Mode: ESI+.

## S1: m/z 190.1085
(80.0501,123) (C5H6N+) | (81.0461,30) | (83.0618,43) | (87.9776,46) | (95.0618,41) | (97.0775,28) | (104.0086,78) | (107.0607,271) (C6H7N2+ (loss of C3H5N3)) | (108.0562,147) (C5H6N3+ (loss of C4H6N2)) | (108.0648,31) | (109.0763,97) (C6H9N2+ (loss of C3H3N3)) | (110.0715,160) (C5H8N3+ (loss of C4H4N2)) | (111.0797,72) | (112.0885,29) | (122.0714,122) (C6H8N3+ (loss of C3H4N2)) | (123.0681,35) | (124.0871,142) (C6H10N3+ (loss of C3H2N2)) | (132.0571,36) | (133.0660,28) | (133.0776,32) | (134.0730,48) | (136.0884,44) | (147.0685,33) | (148.0867,378) (C8H10N3+ (loss of CH2N2)) | (149.0249,36) | (149.0840,1000) | (150.0677,38) | (150.0910,126) (C7H10N4+•) | (150.1044,105) | (151.0994,88) | (152.1074,30) | (163.0976,80) (C8H11N4+ (loss of HCN)) | (167.0069,58) | (173.0847,96) | (175.0977,53) | (190.1091,347) (C9H12N5+ (precursor))
Annotation: Ion formula C9H12N5+; adduct and structure open. Confidence 0.97. RT 463 s.

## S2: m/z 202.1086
(79.0303,39) | (81.0460,30) | (83.0618,34) | (93.0453,60) (C5H5N2+) | (95.0618,42) | (107.0617,29) | (109.0771,28) | (119.0611,28) | (120.0557,170) (C6H6N3+ (loss of C4H6N2)) | (121.0649,49) | (121.0776,27) | (122.0717,64) (C6H8N3+ (loss of C4H4N2)) | (124.0884,35) | (134.0730,71) | (135.0667,65) | (136.0886,70) | (137.0838,34) | (142.1607,103) | (146.0730,32) | (160.0885,42) | (161.0820,1000) (C8H9N4+ (loss of C2H3N)) | (161.9949,41) | (162.0789,33) | (162.0900,111) (C8H10N4+•) | (162.1049,42) | (163.0869,22) | (163.0996,77) | (175.1003,65) | (179.0926,99) | (186.1044,33) | (202.1114,345)
Annotation: Ion formula probably C10H12N5+. This scan alone may not settle the call. Confidence 0.84. RT 464 s.

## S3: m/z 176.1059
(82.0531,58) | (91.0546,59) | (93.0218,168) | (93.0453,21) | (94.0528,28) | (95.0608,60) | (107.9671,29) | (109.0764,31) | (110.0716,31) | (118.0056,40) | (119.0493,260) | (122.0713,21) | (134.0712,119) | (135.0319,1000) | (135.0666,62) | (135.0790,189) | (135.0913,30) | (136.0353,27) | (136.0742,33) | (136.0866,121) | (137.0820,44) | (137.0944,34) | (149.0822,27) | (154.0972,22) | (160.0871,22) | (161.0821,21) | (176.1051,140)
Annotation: Ion formula probably C11H14NO+. This scan alone may not settle the call. RT 465 s.

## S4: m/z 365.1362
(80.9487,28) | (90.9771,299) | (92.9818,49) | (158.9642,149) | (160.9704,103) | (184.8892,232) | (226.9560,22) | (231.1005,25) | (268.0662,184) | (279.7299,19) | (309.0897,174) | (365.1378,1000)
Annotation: Ion formula probably C20H22NaO5+. This scan alone may not settle the call. RT 465 s.

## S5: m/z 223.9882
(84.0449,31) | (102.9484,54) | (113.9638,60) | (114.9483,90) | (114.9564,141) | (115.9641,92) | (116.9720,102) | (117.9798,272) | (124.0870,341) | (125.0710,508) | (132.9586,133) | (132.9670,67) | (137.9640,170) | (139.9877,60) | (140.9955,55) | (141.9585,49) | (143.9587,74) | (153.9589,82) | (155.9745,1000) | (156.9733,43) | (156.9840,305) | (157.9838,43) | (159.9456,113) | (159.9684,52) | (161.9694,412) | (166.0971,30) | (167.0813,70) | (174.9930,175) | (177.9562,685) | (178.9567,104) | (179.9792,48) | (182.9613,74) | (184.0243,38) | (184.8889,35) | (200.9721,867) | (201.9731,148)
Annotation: Reads as inorganic or metal-containing ion. Confidence 0.80. RT 468 s.

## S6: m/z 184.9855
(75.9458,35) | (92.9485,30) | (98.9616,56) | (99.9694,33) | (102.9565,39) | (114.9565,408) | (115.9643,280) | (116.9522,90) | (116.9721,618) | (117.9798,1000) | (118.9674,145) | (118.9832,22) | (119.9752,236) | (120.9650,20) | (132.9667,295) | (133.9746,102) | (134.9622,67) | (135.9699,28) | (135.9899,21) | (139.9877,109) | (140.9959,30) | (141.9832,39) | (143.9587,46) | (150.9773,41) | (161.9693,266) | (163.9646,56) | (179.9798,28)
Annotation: Reads as inorganic or metal-containing ion. Confidence 0.80. RT 469 s.

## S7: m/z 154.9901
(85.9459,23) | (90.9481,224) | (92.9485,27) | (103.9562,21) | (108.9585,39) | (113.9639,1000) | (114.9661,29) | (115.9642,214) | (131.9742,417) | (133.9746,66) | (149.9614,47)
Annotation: Reads as inorganic or metal-containing ion. Confidence 0.80. RT 469 s.

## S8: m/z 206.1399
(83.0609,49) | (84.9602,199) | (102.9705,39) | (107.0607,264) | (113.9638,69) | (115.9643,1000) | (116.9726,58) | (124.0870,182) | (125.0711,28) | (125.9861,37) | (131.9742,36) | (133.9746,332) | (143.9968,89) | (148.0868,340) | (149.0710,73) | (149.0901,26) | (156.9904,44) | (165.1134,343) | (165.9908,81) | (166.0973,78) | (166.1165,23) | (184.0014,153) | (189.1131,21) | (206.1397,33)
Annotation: Ion formula C10H16N5+; adduct and structure open. This scan alone may not settle the call. Some main peaks are unassigned, so the spectrum may be mixed. RT 470 s.

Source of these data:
Listed for the study as a whole: Homo sapiens, environmental samples
Instrument: Orbitrap (Q-Exactive)
Study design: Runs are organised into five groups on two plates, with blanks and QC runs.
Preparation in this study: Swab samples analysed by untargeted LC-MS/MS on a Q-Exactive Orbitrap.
Material: swab
MassIVE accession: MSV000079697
